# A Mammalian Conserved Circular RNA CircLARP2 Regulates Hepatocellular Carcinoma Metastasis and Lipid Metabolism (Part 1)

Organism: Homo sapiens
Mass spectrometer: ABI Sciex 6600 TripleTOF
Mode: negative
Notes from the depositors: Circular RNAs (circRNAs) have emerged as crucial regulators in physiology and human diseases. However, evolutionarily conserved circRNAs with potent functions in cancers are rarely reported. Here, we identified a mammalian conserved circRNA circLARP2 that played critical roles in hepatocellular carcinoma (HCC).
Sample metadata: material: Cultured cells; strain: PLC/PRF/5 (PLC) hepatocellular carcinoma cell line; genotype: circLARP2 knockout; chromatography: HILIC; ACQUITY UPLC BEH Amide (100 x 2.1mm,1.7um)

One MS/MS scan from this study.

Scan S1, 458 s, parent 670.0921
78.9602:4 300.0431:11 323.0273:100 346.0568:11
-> Ion formula probably C19H26N7O16P2-. Another ion of the same compound would help confirm this. Confidence 0.53.
